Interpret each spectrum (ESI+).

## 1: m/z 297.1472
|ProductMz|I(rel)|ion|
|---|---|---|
|297.147|371|C11H25N2O5S+ precursor|
|280.117|82||
|279.137|459|C11H23N2O4S+ (loss of H2O)|
|234.115|330|C10H20NO3S+ (loss of CH5NO2)|
|232.928|31||
|182.011|262|C4H8NO5S+ (loss of C7H17N)|
|166.072|123||
|152.056|222||
|152.037|437|C4H10NO3S+ (loss of C7H15NO2)|
|136.006|72|C3H6NO3S+ (loss of C8H19NO2)|
|126.127|31||
|126.022|67|C2H8NO3S+ (loss of C9H17NO2)|
|122.071|55||
|109.101|50|C8H13+ (loss of C3H12N2O5S)|
|101.115|35||
|100.112|999|C6H14N+ (loss of C5H11NO5S)|
Tentative composition C11H25N2O5S+. Confidence 0.57. RT = 0.5 min

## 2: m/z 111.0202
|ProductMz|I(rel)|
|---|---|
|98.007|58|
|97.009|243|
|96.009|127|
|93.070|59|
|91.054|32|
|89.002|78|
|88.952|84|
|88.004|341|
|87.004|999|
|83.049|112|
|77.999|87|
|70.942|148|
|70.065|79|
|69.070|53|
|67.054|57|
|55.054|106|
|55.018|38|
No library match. No confident formula. RT = 0.2 min

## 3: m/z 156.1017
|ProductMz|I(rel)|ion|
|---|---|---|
|156.101|786|C8H14NO2+ precursor|
|139.075|304|C8H11O2+ (loss of NH3)|
|138.027|466||
|137.023|487||
|128.107|817||
|127.039|381||
|115.086|999||
|110.031|293||
|109.101|454||
|109.028|480||
|97.065|544|C6H9O+ (loss of C2H5NO)|
|97.028|383|C5H5O2+ (loss of C3H9N)|
|95.085|309|C7H11+ (loss of CH3NO2)|
|83.049|287|C5H7O+ (loss of C3H7NO)|
|69.070|486|C5H9+ (loss of C3H5NO2)|
|67.054|625|C5H7+ (loss of C3H7NO2)|
|58.065|760||
|56.965|325||
Composition C8H14NO2+; not identified further. Confidence 1.00. RT = 0.4 min

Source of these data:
Source: Alternaria
Instrument: Q Exactive
Sample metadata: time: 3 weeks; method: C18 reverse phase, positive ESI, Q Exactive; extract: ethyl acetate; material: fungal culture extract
Dataset: Chemical and Genetic Fungal Diversity
